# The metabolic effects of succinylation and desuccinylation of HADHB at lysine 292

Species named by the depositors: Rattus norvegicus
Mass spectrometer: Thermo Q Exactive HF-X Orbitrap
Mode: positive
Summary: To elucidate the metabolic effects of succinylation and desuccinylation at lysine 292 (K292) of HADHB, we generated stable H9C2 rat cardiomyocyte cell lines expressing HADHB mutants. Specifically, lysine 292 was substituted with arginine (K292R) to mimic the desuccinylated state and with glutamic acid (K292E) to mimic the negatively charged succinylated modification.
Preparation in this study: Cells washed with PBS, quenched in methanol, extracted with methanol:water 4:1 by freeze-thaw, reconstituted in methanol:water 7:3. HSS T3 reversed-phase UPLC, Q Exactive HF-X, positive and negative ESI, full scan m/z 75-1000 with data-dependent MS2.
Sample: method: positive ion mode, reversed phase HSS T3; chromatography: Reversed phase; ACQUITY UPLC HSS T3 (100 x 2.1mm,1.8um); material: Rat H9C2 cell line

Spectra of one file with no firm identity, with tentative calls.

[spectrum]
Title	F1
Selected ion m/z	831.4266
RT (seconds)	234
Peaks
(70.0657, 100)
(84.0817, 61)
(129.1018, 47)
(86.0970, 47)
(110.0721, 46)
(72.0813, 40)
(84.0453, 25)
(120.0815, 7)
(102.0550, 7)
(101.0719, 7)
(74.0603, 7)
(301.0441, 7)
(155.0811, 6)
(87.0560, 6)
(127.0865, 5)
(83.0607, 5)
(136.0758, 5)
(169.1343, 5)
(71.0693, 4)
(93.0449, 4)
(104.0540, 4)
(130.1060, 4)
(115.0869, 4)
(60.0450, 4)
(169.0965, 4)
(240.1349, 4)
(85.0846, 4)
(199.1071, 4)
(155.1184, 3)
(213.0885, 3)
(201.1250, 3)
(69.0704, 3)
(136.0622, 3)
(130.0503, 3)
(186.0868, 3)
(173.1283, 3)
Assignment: Low-mass fragments fit 102.0550 C4H8NO2+, 87.0560 C3H7N2O+, 86.0970 C5H12N+, 83.0607 C4H7N2+, 74.0603 C3H8NO+, 72.0813 C4H10N+, 70.0657 C4H8N+. Often a marker: 86.0970 (leucine or isoleucine immonium), 70.0657 (proline immonium); isomers are possible. No formula scored well. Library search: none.

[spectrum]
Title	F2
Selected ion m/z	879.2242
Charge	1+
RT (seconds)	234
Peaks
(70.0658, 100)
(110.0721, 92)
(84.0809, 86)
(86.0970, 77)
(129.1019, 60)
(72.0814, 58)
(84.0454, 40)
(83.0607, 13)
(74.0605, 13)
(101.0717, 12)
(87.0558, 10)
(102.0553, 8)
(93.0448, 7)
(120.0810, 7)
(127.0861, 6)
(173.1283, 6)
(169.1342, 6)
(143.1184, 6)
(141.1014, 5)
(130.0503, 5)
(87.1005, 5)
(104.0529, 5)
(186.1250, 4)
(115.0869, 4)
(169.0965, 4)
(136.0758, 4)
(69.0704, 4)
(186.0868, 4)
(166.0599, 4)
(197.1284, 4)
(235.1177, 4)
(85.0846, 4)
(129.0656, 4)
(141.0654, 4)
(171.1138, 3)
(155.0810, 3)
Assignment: Low-mass fragments fit 169.1342 C9H17N2O+, 143.1184 C7H15N2O+, 130.0503 C5H8NO3+, 102.0553 C4H8NO2+, 101.0717 C4H9N2O+, 93.0448 C5H5N2+, 87.0558 C3H7N2O+, 86.0970 C5H12N+, 84.0809 C5H10N+, 83.0607 C4H7N2+, 74.0605 C3H8NO+, 72.0814 C4H10N+, 70.0658 C4H8N+. Often a marker: 86.0970 (leucine or isoleucine immonium), 84.0809 (lysine or pipecolate immonium), 70.0658 (proline immonium); isomers are possible. No formula scored well. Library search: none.

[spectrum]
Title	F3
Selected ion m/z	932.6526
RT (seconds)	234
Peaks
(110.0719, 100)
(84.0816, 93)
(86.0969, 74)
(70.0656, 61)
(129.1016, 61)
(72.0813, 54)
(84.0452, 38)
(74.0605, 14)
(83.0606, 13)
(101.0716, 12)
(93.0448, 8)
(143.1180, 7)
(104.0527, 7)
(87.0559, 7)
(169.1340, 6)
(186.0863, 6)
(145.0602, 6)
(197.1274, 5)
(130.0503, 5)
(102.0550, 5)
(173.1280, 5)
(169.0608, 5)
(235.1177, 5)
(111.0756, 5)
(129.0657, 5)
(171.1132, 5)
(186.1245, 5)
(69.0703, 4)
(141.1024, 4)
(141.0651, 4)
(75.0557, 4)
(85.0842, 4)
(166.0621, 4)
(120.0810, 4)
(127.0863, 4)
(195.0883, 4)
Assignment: Low-mass fragments fit 169.1340 C9H17N2O+, 169.0608 C7H9N2O3+, 145.0602 C5H9N2O3+, 143.1180 C7H15N2O+, 130.0503 C5H8NO3+, 102.0550 C4H8NO2+, 101.0716 C4H9N2O+, 93.0448 C5H5N2+, 87.0559 C3H7N2O+, 86.0969 C5H12N+, 84.0816 C5H10N+, 84.0452 C4H6NO+, 83.0606 C4H7N2+, 74.0605 C3H8NO+, 72.0813 C4H10N+, 70.0656 C4H8N+. Often a marker: 86.0969 (leucine or isoleucine immonium), 84.0816 (lysine or pipecolate immonium), 84.0452 (glutamate or glutamine fragment); isomers are possible. No formula scored well. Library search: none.

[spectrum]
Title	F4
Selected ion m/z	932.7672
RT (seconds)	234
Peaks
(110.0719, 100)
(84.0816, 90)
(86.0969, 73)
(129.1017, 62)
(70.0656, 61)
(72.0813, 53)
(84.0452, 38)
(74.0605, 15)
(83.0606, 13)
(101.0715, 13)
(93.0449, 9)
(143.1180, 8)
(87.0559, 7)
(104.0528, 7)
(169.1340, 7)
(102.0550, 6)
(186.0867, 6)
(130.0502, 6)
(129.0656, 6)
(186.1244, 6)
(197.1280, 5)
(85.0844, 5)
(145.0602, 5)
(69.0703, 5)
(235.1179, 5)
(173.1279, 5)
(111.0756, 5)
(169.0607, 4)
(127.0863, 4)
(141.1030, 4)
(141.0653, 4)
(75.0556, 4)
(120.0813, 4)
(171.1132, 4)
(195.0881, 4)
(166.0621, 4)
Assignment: Low-mass fragments fit 169.1340 C9H17N2O+, 145.0602 C5H9N2O3+, 143.1180 C7H15N2O+, 130.0502 C5H8NO3+, 129.0656 C5H9N2O2+, 102.0550 C4H8NO2+, 101.0715 C4H9N2O+, 93.0449 C5H5N2+, 87.0559 C3H7N2O+, 86.0969 C5H12N+, 84.0816 C5H10N+, 84.0452 C4H6NO+, 83.0606 C4H7N2+, 74.0605 C3H8NO+, 72.0813 C4H10N+, 70.0656 C4H8N+, 69.0703 C5H9+. Often a marker: 86.0969 (leucine or isoleucine immonium), 84.0816 (lysine or pipecolate immonium), 84.0452 (glutamate or glutamine fragment); isomers are possible. No formula scored well. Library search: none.

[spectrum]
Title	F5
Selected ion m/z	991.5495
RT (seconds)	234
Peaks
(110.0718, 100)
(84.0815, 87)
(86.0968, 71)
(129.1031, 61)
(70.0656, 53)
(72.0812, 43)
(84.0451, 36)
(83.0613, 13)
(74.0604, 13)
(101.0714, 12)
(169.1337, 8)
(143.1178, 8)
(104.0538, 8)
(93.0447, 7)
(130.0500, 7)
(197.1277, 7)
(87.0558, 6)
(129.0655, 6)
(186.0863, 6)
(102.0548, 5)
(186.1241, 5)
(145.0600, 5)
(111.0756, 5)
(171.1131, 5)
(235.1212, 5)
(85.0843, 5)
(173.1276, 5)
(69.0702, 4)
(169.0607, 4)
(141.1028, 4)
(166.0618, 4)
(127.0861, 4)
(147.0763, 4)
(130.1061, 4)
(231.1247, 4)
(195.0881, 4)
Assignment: Low-mass fragments fit 169.1337 C9H17N2O+, 130.0500 C5H8NO3+, 129.0655 C5H9N2O2+, 102.0548 C4H8NO2+, 101.0714 C4H9N2O+, 93.0447 C5H5N2+, 87.0558 C3H7N2O+, 86.0968 C5H12N+, 84.0815 C5H10N+, 84.0451 C4H6NO+, 74.0604 C3H8NO+, 72.0812 C4H10N+, 70.0656 C4H8N+. Often a marker: 86.0968 (leucine or isoleucine immonium), 84.0815 (lysine or pipecolate immonium), 84.0451 (glutamate or glutamine fragment); isomers are possible. No formula scored well. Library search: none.

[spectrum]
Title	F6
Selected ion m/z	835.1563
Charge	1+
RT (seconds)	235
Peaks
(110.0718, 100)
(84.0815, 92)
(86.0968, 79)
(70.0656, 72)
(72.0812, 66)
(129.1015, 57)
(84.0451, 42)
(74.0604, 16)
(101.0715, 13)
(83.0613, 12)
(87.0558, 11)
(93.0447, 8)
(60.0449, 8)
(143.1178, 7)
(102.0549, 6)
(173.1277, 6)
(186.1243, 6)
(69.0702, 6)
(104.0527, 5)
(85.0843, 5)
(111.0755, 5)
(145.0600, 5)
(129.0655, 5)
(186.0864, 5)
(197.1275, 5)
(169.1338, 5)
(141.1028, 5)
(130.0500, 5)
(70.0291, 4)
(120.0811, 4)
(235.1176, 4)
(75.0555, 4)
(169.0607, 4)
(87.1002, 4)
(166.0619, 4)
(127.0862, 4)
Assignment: Low-mass fragments fit 102.0549 C4H8NO2+, 101.0715 C4H9N2O+, 93.0447 C5H5N2+, 87.0558 C3H7N2O+, 86.0968 C5H12N+, 84.0815 C5H10N+, 84.0451 C4H6NO+, 74.0604 C3H8NO+, 72.0812 C4H10N+, 70.0656 C4H8N+, 69.0702 C5H9+, 60.0449 C2H6NO+. Often a marker: 86.0968 (leucine or isoleucine immonium), 84.0815 (lysine or pipecolate immonium), 84.0451 (glutamate or glutamine fragment); isomers are possible. No formula scored well. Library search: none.

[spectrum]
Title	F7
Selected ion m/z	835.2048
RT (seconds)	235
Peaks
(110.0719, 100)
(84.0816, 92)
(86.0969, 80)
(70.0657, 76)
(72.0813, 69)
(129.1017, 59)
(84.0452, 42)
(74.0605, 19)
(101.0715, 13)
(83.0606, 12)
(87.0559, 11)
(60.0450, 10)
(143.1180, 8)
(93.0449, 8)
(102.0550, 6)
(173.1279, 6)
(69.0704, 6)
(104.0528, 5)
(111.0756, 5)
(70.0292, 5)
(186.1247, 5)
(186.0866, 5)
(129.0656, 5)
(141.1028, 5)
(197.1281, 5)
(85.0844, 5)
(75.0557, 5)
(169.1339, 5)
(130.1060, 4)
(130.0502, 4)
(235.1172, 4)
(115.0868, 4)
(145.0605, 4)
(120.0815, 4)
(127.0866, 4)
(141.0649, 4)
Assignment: Low-mass fragments fit 143.1180 C7H15N2O+, 129.0656 C5H9N2O2+, 102.0550 C4H8NO2+, 101.0715 C4H9N2O+, 93.0449 C5H5N2+, 87.0559 C3H7N2O+, 86.0969 C5H12N+, 84.0816 C5H10N+, 84.0452 C4H6NO+, 83.0606 C4H7N2+, 74.0605 C3H8NO+, 72.0813 C4H10N+, 70.0657 C4H8N+, 70.0292 C3H4NO+, 69.0704 C5H9+, 60.0450 C2H6NO+. Often a marker: 86.0969 (leucine or isoleucine immonium), 84.0816 (lysine or pipecolate immonium), 84.0452 (glutamate or glutamine fragment); isomers are possible. No formula scored well. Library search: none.

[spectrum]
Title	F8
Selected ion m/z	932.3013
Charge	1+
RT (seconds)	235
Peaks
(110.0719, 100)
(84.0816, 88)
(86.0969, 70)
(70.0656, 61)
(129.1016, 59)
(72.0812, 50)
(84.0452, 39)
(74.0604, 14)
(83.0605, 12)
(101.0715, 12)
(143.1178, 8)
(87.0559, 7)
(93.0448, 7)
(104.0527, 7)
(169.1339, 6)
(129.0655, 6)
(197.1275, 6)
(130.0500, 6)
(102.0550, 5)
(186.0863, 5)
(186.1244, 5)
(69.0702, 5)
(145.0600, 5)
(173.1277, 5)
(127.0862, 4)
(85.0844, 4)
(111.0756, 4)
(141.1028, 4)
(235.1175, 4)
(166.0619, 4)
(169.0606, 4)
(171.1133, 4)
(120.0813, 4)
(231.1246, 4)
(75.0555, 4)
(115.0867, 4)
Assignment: Low-mass fragments fit 169.1339 C9H17N2O+, 130.0500 C5H8NO3+, 129.0655 C5H9N2O2+, 102.0550 C4H8NO2+, 101.0715 C4H9N2O+, 93.0448 C5H5N2+, 87.0559 C3H7N2O+, 86.0969 C5H12N+, 84.0816 C5H10N+, 84.0452 C4H6NO+, 83.0605 C4H7N2+, 74.0604 C3H8NO+, 72.0812 C4H10N+, 70.0656 C4H8N+, 69.0702 C5H9+. Often a marker: 86.0969 (leucine or isoleucine immonium), 84.0816 (lysine or pipecolate immonium), 84.0452 (glutamate or glutamine fragment); isomers are possible. No formula scored well. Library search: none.
